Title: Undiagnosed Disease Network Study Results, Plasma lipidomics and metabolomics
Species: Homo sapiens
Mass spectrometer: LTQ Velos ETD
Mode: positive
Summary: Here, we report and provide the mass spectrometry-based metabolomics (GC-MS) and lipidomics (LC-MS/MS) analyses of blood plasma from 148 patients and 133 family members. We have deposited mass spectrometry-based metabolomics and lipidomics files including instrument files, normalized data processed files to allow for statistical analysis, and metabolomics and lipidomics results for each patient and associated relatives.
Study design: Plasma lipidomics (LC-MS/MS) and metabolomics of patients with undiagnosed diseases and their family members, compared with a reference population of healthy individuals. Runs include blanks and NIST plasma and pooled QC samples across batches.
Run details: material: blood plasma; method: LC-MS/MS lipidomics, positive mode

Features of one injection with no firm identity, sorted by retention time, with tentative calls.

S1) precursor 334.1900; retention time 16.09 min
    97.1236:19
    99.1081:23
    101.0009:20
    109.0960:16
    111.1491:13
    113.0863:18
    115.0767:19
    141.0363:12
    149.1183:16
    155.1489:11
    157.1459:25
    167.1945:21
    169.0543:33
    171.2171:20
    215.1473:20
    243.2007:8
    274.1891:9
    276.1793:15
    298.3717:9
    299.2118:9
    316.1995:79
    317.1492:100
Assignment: Fragments with one fitting formula: 149.1183 C7H17O3+. No confident formula. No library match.

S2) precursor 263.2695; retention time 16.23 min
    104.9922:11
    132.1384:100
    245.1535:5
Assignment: Ion formula probably C14H35N2O2+. Confidence 0.74.
Peaks: 132.1384 = C7H18NO+

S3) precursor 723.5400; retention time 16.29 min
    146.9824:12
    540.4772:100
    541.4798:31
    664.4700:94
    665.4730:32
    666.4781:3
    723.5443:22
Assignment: Tentatively the lipid SM 34:2;O2 (C39H77N2O6P, [M+Na]+). Confidence 0.53.
Peaks: 146.9824 = C2H5NaO4P+ | 664.4700 = C36H68NNaO6P+ loss of C3H9N | 723.5443 = C39H77N2NaO6P+ (precursor)

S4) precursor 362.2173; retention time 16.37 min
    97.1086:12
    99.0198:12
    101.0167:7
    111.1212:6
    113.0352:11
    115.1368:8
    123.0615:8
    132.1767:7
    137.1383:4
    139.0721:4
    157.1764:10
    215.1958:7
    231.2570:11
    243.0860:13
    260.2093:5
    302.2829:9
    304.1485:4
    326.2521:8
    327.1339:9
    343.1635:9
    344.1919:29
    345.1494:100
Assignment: The ion is C17H32NO7+. A better scan would help confirm this.

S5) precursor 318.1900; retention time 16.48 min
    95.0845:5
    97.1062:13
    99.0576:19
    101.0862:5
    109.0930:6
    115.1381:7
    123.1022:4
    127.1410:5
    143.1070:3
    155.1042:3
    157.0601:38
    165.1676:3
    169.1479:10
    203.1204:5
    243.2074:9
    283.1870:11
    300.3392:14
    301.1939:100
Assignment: The ion is C15H28NO6+. A better scan would help confirm this. Much of the strong signal is not assigned to this ion.

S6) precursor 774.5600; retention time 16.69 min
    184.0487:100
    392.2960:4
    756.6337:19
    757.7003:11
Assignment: Tentatively the lipid PS 36:0 (C42H82NO10P, [M+H-H2O]+). A better scan would help confirm this. Confidence 0.65.
Peaks: 392.2960 = C27H38NO+

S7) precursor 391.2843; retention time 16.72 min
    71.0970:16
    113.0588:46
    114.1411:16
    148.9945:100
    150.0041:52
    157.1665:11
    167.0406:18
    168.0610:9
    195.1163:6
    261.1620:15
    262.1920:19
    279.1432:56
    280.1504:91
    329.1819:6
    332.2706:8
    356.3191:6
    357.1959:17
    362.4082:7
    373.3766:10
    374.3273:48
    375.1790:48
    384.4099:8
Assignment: Ion formula probably C24H39O4+. Much of the strong signal is not assigned to this ion.

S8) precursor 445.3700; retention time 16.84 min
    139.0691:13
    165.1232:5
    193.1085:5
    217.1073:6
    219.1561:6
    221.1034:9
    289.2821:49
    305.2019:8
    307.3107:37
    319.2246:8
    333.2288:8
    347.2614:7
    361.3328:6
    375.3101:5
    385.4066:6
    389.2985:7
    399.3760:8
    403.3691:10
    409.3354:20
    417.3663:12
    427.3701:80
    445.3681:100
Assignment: The ion is C29H49O3+. A better scan would help confirm this. Much of the strong signal is not assigned to this ion.

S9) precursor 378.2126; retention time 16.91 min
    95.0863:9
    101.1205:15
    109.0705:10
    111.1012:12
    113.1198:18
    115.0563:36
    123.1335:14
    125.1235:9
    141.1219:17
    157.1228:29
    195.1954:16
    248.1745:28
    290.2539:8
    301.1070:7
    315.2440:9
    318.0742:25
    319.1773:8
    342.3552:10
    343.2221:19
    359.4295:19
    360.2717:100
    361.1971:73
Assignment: Fragments with one fitting formula: 157.1228 C9H17O2+, 95.0863 C7H11+. No confident formula. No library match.

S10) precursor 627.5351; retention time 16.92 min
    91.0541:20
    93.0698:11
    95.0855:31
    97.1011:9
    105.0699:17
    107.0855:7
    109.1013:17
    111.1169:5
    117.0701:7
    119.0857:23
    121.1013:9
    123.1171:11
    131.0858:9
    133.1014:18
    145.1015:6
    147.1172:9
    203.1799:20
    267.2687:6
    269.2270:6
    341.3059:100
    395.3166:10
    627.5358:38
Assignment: Ion formula probably C41H71O4+.
Peaks: 91.0541 = C7H7+ | 93.0698 = C7H9+ | 95.0855 = C7H11+ | 97.1011 = C7H13+ | 105.0699 = C8H9+ | 107.0855 = C8H11+ | 109.1013 = C8H13+ | 111.1169 = C8H15+ | 117.0701 = C9H9+ | 119.0857 = C9H11+ | 121.1013 = C9H13+ | 123.1171 = C9H15+ | 131.0858 = C10H11+ | 133.1014 = C10H13+ | 145.1015 = C11H13+ | 147.1172 = C11H15+ | 203.1799 = C15H23+ | 267.2687 = C18H35O+ | 269.2270 = C20H29+ | 341.3059 = C21H41O3+ | 395.3166 = C24H43O4+ | 627.5358 = C41H71O4+ (precursor)

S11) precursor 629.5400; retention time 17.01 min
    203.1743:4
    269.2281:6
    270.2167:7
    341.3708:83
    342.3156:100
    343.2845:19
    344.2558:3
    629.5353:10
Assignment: Ion formula probably C41H71O4+. What was isolated is the M+2 isotope of that ion.

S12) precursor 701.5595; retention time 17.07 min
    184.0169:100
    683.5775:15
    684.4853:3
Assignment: Probably SM 34:2;O2, C39H77N2O6P, as [M+H]+. A better scan would help confirm this. Confidence 0.76.
Peaks: 184.0169 = C7H7NO3P+

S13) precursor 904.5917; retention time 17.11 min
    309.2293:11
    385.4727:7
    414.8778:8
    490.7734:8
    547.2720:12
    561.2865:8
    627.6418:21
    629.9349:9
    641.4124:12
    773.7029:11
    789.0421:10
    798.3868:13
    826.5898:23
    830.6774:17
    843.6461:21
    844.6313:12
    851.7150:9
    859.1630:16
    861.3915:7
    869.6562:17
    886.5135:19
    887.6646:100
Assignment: Ion formula probably C47H87NO13P+.

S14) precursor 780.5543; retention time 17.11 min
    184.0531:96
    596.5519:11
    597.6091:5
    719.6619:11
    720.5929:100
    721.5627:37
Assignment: Ion formula probably C44H79NO8P+.

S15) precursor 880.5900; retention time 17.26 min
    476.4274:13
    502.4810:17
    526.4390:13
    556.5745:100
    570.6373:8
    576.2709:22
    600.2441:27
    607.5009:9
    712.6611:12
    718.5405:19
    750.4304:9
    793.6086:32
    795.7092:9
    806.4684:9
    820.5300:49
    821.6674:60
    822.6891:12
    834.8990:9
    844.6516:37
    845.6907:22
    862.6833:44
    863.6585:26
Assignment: Ion formula probably C45H87NO13P+.

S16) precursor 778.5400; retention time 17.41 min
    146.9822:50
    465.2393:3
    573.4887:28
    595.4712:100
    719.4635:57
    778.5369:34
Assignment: Ion formula probably C42H78NNaO8P+. Class: Glycerophospholipids. Confidence 0.51.
Peaks: 146.9822 = C2H5NaO4P+ | 719.4635 = C39H69NaO8P+ loss of C3H9N | 778.5369 = C42H78NNaO8P+ (precursor)

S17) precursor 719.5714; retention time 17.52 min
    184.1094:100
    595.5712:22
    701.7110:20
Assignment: Probably SM 34:1;O3, C39H79N2O7P, as [M+H]+. A better scan would help confirm this. Confidence 0.75.
Peaks: 184.1094 = C6H19NO3P+

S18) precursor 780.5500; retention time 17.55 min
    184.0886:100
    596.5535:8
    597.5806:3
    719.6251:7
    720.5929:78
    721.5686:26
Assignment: Ion formula probably C44H79NO8P+. A better scan would help confirm this.

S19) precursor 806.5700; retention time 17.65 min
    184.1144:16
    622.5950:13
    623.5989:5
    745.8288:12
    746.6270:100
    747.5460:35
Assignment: Ion formula probably C46H81NO8P+. A better scan would help confirm this. Much of the strong signal is not assigned to this ion.

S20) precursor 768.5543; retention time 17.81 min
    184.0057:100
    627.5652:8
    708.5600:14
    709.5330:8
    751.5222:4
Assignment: Ion formula probably C43H79NO8P+. A better scan would help confirm this.

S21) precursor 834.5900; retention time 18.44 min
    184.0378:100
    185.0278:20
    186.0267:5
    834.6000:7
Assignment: Tentatively the lipid PC 40:7 (C48H82NO8P, [M+H]+). What was isolated is the M+2 isotope of that ion. Confidence 0.57.

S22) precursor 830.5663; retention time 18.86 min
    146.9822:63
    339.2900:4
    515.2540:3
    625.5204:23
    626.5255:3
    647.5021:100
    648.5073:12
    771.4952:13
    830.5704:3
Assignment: Ion C46H82NNaO8P+, likely [M+Na]+ of C46H82NO8P; structure open. Class: Glycerophospholipids. Confidence 0.78.
Peaks: 146.9822 = C2H5NaO4P+ | 339.2900 = C21H39O3+ | 771.4952 = C43H73NaO8P+ loss of C3H9N | 830.5704 = C46H82NNaO8P+ (precursor)
